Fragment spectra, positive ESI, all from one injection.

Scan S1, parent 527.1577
strong, over 20%	365.1057	527.1584 [C18H32NaO16+ (precursor)]
weak, up to 20%	127.0380 [C6H7O3+]	145.0486 [C6H9O4+]	203.0478	245.0496 [C6H13O10+]	263.0599 [C6H15O11+]	264.0756	347.0944 [C12H20NaO10+]	366.1072
Annotation: [M+Na]+ of C18H32O16; probably Melezitose, OCC1OC(OC2C(O)C(CO)OC2(CO)OC2OC(CO)C(O)C(O)C2O)C(O)C(O)C1O or a near isomer. (p = 0.86). Eluted at 15 s.
Chance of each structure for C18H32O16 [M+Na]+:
  Melezitose, OCC1OC(OC2C(O)C(CO)OC2(CO)OC2OC(CO)C(O)C(O)C2O)C(O)C(O)C1O, p=0.48
  GlyTouCan:G30220AI, OCC1OC(CO)(OCC2OC(CO)(OCC3OC(O)(CO)C(O)C3O)C(O)C2O)C(O)C1O, p=0.07
  none of these, p=0.45

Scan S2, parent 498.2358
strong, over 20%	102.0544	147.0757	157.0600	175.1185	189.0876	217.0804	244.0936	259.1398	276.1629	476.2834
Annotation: Small ions: 157.0600 C6H9N2O3+, 147.0757 C5H11N2O3+, 102.0544 C4H8NO2+. Eluted at 53 s.

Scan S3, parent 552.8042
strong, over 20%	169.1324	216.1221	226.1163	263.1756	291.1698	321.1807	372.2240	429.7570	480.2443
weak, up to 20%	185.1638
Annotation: Unassigned. Eluted at 163 s.

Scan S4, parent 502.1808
strong, over 20%	195.0452 [C8H12NaO2S+]
weak, up to 20%	130.0478 [C3H9NNaO3+]	163.0730 [C8H12NaO2+]	177.0304	196.0497	197.0434 [C9H9O5+]	221.0607 [C10H14NaO2S+]	238.0871	341.1133 [C13H22N2NaO5S+]	395.1232
Annotation: C19H33N3NaO9S+; most likely C19H33N3O9S as [M+Na]+. No structure assigned. This ion alone may not settle the call. (p = 0.74). Eluted at 192 s.

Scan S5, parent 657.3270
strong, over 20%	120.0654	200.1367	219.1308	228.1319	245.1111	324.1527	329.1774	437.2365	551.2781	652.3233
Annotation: Small ions: 120.0654 C4H10NO3+. Eluted at 193 s.

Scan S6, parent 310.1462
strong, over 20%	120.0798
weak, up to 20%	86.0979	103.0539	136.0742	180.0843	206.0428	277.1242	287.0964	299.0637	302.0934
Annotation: Small ions: 120.0798 C8H10N+, 103.0539 C8H7+. Commonly read as 120.0798 (phenylalanine immonium), though other structures fit. Tentative formulas, best first: C16H24NO3S+ (score 0.28, explains 52%). Eluted at 194 s.

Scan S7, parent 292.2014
strong, over 20%	147.0433 [C9H7O2+]	204.0995
weak, up to 20%	84.0448 [C4H6NO+]	112.0761 [C6H10NO+]	130.0483	148.0457	163.0753 [C10H11O2+]	188.1743 [C9H22N3O+]	242.1863 [C12H24N3O2+]	244.1032
Annotation: C16H26N3O2+; most likely C16H25N3O2 as [M+H]+. No structure assigned. (p = 0.80). Eluted at 199 s.
Chance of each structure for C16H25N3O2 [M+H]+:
  p-Coumaroyl spermidine, NCCCNCCCCNC(=O)C=Cc1ccc(O)cc1, p=0.15
  NCCCCNCCCNC(=O)C=Cc1ccc(O)cc1 (in silico), p=0.08
  NCCCCNCCCNC(=O)C=Cc1cccc(O)c1 (in silico), p=0.03
  none of these, p=0.74

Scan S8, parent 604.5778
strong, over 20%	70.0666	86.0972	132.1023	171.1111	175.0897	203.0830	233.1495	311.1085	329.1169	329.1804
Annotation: Small ions: 132.1023 C6H14NO2+, 86.0972 C5H12N+. Commonly read as 86.0972 (leucine or isoleucine immonium), though other structures fit. Eluted at 200 s.

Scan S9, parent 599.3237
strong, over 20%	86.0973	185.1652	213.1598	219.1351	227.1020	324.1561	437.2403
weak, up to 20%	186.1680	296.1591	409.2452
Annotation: Unassigned. Eluted at 204 s.

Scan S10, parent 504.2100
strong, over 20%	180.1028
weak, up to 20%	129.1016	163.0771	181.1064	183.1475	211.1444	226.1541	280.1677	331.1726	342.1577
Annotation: Losses from the precursor: C6H10O5 to 342.1577, C12H20O10 to 180.1028. Eluted at 206 s.

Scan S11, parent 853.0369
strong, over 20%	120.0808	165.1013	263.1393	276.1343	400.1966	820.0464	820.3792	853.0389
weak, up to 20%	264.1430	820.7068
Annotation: Small ions: 120.0808 C8H10N+. Commonly read as 120.0808 (phenylalanine immonium), though other structures fit. Eluted at 214 s.

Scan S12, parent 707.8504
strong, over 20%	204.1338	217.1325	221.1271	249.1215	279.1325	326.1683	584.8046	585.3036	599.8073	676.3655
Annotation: Unknown. Eluted at 218 s.

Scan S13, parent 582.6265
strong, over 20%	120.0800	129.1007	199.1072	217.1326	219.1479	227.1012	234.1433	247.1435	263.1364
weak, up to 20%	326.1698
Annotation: Small ions: 120.0800 C8H10N+. Commonly read as 120.0800 (phenylalanine immonium), though other structures fit. Eluted at 226 s.

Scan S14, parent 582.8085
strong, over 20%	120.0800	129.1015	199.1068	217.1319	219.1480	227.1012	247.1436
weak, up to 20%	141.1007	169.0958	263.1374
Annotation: Small ions: 120.0800 C8H10N+. Commonly read as 120.0800 (phenylalanine immonium), though other structures fit. Eluted at 227 s.

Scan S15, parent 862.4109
strong, over 20%	120.0805 [C8H10N+]	219.1474	247.1424 [C14H19N2O2+]	297.1584 [C18H21N2O2+]	318.1779	327.1692 [C19H23N2O3+]	658.3396	658.8388	673.3431	673.8459
Annotation: Best ion formula, uncertain: C47H56N7O9+. (p = 0.52). Eluted at 236 s.

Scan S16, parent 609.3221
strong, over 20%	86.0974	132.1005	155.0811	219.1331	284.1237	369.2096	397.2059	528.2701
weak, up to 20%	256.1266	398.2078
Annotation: Unknown. Eluted at 246 s.

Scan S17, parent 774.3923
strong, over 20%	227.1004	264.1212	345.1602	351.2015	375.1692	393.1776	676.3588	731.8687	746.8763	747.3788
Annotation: Losses from the precursor: HCN to 747.3788. Eluted at 256 s.

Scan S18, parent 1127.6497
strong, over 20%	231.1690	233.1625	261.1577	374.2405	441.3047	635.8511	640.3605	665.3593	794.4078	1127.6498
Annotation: Not annotated. Eluted at 293 s.

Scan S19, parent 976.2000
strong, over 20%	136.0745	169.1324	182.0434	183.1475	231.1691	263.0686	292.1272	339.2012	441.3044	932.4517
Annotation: Not annotated. Eluted at 297 s.

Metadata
Species: Mus musculus
Instrument: impact
This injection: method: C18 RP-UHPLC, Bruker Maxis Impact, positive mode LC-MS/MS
